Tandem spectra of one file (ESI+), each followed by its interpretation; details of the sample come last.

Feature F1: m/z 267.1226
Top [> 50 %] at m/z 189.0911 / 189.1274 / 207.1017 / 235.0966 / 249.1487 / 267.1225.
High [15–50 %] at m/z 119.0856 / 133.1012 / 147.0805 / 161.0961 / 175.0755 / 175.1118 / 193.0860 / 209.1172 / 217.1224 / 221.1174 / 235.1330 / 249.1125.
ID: Ion formula probably C14H19O5+. Another ion of the same compound would help confirm this. Confidence 0.66. RT 907 s.
Fragment ions: 119.0856: C9H11+; 133.1012: C10H13+; 147.0805: C10H11O+; 161.0961: C11H13O+; 175.0755: C11H11O2+; 175.1118: C12H15O+; 189.0911: C12H13O2+; 189.1274: C13H17O+; 193.0860: C11H13O3+; 207.1017: C12H15O3+; 209.1172: C12H17O3+; 221.1174: C13H17O3+; 235.0966: C13H15O4+; 249.1125: C14H17O4+; 267.1225: C14H19O5+ precursor

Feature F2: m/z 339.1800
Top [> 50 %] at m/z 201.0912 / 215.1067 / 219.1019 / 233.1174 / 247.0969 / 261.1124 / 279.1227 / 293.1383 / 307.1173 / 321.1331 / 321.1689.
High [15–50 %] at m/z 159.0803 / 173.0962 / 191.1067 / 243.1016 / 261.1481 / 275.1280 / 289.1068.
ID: Likely formula C18H26O6 ([M+H]+, ion C18H27O6+). Confidence 0.85. RT 905 s.
Fragment ions: 159.0803: C11H11O+; 173.0962: C12H13O+; 191.1067: C12H15O2+; 219.1019: C13H15O3+; 233.1174: C14H17O3+; 243.1016: C15H15O3+; 261.1124: C15H17O4+; 261.1481: C16H21O3+; 275.1280: C16H19O4+; 279.1227: C15H19O5+; 293.1383: C16H21O5+; 321.1689: C18H25O5+

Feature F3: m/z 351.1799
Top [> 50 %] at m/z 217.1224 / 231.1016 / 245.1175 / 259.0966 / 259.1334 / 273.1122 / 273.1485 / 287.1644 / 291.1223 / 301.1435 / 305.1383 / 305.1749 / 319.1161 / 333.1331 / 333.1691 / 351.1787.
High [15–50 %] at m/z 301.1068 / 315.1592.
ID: Likely formula C19H26O6 ([M+H]+, ion C19H27O6+). Confidence 0.72. RT 904 s.
Fragment ions: 217.1224: C14H17O2+; 231.1016: C14H15O3+; 245.1175: C15H17O3+; 259.1334: C16H19O3+; 273.1122: C16H17O4+; 273.1485: C17H21O3+; 287.1644: C18H23O3+; 291.1223: C16H19O5+; 301.1435: C18H21O4+; 305.1383: C17H21O5+; 305.1749: C18H25O4+; 315.1592: C19H23O4+; 333.1691: C19H25O5+; 351.1787: C19H27O6+ precursor

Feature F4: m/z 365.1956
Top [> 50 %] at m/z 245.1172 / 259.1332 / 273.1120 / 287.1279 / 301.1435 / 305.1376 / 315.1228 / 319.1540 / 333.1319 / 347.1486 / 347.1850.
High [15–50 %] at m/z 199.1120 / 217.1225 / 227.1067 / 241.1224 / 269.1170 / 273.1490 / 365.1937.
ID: Likely formula C20H28O6 ([M+H]+, ion C20H29O6+). Confidence 0.88. RT 905 s.
Fragment ions: 199.1120: C14H15O+; 217.1225: C14H17O2+; 245.1172: C15H17O3+; 259.1332: C16H19O3+; 269.1170: C17H17O3+; 273.1490: C17H21O3+; 287.1279: C17H19O4+; 301.1435: C18H21O4+; 305.1376: C17H21O5+; 319.1540: C18H23O5+; 347.1850: C20H27O5+; 365.1937: C20H29O6+ precursor

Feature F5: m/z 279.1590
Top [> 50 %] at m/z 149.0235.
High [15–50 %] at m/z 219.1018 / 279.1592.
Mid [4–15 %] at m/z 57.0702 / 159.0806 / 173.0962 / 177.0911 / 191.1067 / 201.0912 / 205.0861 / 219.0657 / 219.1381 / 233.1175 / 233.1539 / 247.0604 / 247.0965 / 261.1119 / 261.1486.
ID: Likely formula C16H22O4 ([M+H]+, ion C16H23O4+). Likely class: Benzene and substituted derivatives. Confidence 1.00. RT 893 s.
Fragment ions: 57.0702: C4H9+; 149.0235: C8H5O3+; 159.0806: C11H11O+; 173.0962: C12H13O+; 177.0911: C11H13O2+; 191.1067: C12H15O2+; 201.0912: C13H13O2+; 205.0861: C12H13O3+; 219.1018: C13H15O3+; 219.1381: C14H19O2+; 233.1175: C14H17O3+; 233.1539: C15H21O2+; 261.1486: C16H21O3+; 279.1592: C16H23O4+ precursor
Possible structures for C16H22O4 [M+H]+ (probability): 30% Dibutyl phthalate, CCCCOC(=O)c1ccccc1C(=O)OCCCC; 9% Diisobutyl phthalate, CC(C)COC(=O)c1ccccc1C(=O)OCC(C)C; 4% di-sec-butyl phthalate, CCC(C)OC(=O)c1ccccc1C(=O)OC(C)CC; 3% Octyl hydrogen phthalate, CCCCCCCCOC(=O)c1ccccc1C(=O)O; 54% none of these

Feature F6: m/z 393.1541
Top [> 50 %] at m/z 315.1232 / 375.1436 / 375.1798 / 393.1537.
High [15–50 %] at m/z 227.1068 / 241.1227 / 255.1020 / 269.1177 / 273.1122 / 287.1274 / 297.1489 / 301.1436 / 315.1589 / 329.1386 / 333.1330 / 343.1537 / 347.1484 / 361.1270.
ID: Likely formula C20H24O8 ([M+H]+, ion C20H25O8+). Confidence 0.86. RT 911 s.
Fragment ions: 227.1068: C15H15O2+; 241.1227: C16H17O2+; 255.1020: C16H15O3+; 269.1177: C17H17O3+; 273.1122: C16H17O4+; 287.1274: C17H19O4+; 297.1489: C19H21O3+; 301.1436: C18H21O4+; 315.1232: C18H19O5+; 315.1589: C19H23O4+; 329.1386: C19H21O5+; 333.1330: C18H21O6+; 347.1484: C19H23O6+; 375.1436: C20H23O7+; 393.1537: C20H25O8+ precursor

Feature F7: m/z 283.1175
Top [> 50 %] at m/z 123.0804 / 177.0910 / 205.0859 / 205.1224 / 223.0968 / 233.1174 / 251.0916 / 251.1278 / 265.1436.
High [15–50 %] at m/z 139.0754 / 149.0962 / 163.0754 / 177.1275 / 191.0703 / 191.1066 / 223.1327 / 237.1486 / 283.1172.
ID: Ion formula C14H19O6+; adduct and structure open. Confidence 1.00. RT 900 s.
Fragment ions: 123.0804: C8H11O+; 139.0754: C8H11O2+; 149.0962: C10H13O+; 163.0754: C10H11O2+; 177.0910: C11H13O2+; 177.1275: C12H17O+; 191.0703: C11H11O3+; 191.1066: C12H15O2+; 205.0859: C12H13O3+; 205.1224: C13H17O2+; 223.0968: C12H15O4+; 251.0916: C13H15O5+; 283.1172: C14H19O6+ precursor

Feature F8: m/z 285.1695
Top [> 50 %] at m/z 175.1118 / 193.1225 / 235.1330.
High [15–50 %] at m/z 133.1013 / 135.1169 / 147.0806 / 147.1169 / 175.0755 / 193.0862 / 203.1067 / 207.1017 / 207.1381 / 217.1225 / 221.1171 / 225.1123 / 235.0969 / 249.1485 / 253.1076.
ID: Likely formula C15H24O5 ([M+H]+, ion C15H25O5+). Confidence 0.90. RT 904 s.
Fragment ions: 133.1013: C10H13+; 135.1169: C10H15+; 147.0806: C10H11O+; 147.1169: C11H15+; 175.1118: C12H15O+; 193.1225: C12H17O2+; 203.1067: C13H15O2+; 207.1017: C12H15O3+; 207.1381: C13H19O2+; 217.1225: C14H17O2+; 221.1171: C13H17O3+; 225.1123: C12H17O4+; 235.1330: C14H19O3+; 249.1485: C15H21O3+

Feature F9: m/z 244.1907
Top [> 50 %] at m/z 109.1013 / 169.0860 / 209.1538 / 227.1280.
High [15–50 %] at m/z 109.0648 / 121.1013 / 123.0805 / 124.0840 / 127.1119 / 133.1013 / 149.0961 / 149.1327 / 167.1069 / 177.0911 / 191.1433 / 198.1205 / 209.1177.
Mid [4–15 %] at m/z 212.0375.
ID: Likely formula C13H22O3 ([M+NH4]+, ion C13H26NO3+). Confidence 0.99. RT 902 s.
Fragment ions: 109.0648: C7H9O+; 109.1013: C8H13+; 121.1013: C9H13+; 123.0805: C8H11O+; 127.1119: C8H15O+; 133.1013: C10H13+; 149.0961: C10H13O+; 149.1327: C11H17+; 167.1069: C10H15O2+; 191.1433: C13H19O+; 209.1538: C13H21O2+

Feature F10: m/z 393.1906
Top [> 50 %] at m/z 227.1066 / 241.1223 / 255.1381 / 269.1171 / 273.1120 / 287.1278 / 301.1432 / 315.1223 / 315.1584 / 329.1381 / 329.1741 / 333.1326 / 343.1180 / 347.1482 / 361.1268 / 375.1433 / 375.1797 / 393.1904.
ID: Ion formula C21H29O7+; adduct and structure open. Confidence 0.98. RT 893 s.
Fragment ions: 227.1066: C15H15O2+; 241.1223: C16H17O2+; 255.1381: C17H19O2+; 273.1120: C16H17O4+; 287.1278: C17H19O4+; 301.1432: C18H21O4+; 315.1223: C18H19O5+; 315.1584: C19H23O4+; 329.1381: C19H21O5+; 329.1741: C20H25O4+; 333.1326: C18H21O6+; 347.1482: C19H23O6+; 375.1797: C21H27O6+; 393.1904: C21H29O7+ precursor

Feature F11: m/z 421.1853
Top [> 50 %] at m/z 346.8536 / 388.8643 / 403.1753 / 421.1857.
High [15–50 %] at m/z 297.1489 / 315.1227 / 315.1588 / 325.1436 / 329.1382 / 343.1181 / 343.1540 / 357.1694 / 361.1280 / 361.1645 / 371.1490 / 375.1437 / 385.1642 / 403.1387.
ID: Likely formula C22H28O8 ([M+H]+, ion C22H29O8+). Confidence 0.92. RT 893 s.
Fragment ions: 297.1489: C19H21O3+; 315.1227: C18H19O5+; 315.1588: C19H23O4+; 325.1436: C20H21O4+; 329.1382: C19H21O5+; 343.1181: C19H19O6+; 343.1540: C20H23O5+; 357.1694: C21H25O5+; 361.1280: C19H21O7+; 361.1645: C20H25O6+; 371.1490: C21H23O6+; 375.1437: C20H23O7+; 385.1642: C22H25O6+; 403.1753: C22H27O7+; 421.1857: C22H29O8+ precursor

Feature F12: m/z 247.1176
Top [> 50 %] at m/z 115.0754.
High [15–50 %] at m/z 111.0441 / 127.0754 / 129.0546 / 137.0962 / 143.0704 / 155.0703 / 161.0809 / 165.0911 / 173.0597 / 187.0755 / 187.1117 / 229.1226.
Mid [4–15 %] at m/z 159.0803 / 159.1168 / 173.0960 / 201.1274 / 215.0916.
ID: Likely formula C11H18O6 ([M+H]+, ion C11H19O6+). Confidence 0.87. RT 902 s.
Fragment ions: 111.0441: C6H7O2+; 115.0754: C6H11O2+; 127.0754: C7H11O2+; 129.0546: C6H9O3+; 137.0962: C9H13O+; 143.0704: C7H11O3+; 155.0703: C8H11O3+; 161.0809: C7H13O4+; 165.0911: C10H13O2+; 215.0916: C10H15O5+

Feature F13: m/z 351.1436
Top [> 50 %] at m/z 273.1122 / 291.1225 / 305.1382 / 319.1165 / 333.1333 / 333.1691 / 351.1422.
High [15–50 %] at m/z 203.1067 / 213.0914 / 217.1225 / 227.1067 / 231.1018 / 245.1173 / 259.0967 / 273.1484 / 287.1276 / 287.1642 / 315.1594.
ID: Likely formula C18H22O7 ([M+H]+, ion C18H23O7+). Confidence 0.88. RT 901 s.
Fragment ions: 203.1067: C13H15O2+; 213.0914: C14H13O2+; 217.1225: C14H17O2+; 227.1067: C15H15O2+; 231.1018: C14H15O3+; 245.1173: C15H17O3+; 259.0967: C15H15O4+; 273.1122: C16H17O4+; 273.1484: C17H21O3+; 287.1276: C17H19O4+; 291.1225: C16H19O5+; 305.1382: C17H21O5+; 333.1333: C18H21O6+; 351.1422: C18H23O7+ precursor

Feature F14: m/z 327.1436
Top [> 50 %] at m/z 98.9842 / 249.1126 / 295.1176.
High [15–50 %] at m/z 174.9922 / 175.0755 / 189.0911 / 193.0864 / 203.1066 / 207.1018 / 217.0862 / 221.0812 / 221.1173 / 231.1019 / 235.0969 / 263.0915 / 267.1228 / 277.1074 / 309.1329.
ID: Likely formula C16H22O7 ([M+H]+, ion C16H23O7+). Confidence 0.86. RT 902 s.
Fragment ions: 175.0755: C11H11O2+; 189.0911: C12H13O2+; 193.0864: C11H13O3+; 203.1066: C13H15O2+; 207.1018: C12H15O3+; 217.0862: C13H13O3+; 221.0812: C12H13O4+; 221.1173: C13H17O3+; 231.1019: C14H15O3+; 235.0969: C13H15O4+; 249.1126: C14H17O4+; 263.0915: C14H15O5+; 267.1228: C14H19O5+; 277.1074: C15H17O5+; 295.1176: C15H19O6+; 309.1329: C16H21O6+

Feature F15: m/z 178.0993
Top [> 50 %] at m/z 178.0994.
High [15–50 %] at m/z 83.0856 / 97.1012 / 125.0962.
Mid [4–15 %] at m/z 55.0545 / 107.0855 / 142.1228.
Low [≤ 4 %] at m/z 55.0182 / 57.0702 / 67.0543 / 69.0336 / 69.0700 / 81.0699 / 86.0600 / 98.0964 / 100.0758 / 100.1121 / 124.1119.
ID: [M+H]+ of C8H16ClNO; best candidate, uncertain: 8-chlorooctanamide, NC(=O)CCCCCCCCl. Likely class: Fatty Acyls. Confidence 0.63. RT 891 s.
Fragment ions: 55.0545: C4H7+; 57.0702: C4H9+; 69.0336: C4H5O+; 69.0700: C5H9+; 83.0856: C6H11+; 86.0600: C4H8NO+; 97.1012: C7H13+; 100.0758: C5H10NO+; 100.1121: C6H14N+; 142.1228: C8H16NO+; 178.0994: C8H17ClNO+ precursor
Possible structures for C8H16ClNO [M+H]+ (probability): 63% 8-chlorooctanamide, NC(=O)CCCCCCCCl; 37% none of these

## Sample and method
Source given for the study: environmental samples
Method: laboratory 24
Extract: PPL solid-phase extraction
Material: algae extract 15% in marine DOM
Data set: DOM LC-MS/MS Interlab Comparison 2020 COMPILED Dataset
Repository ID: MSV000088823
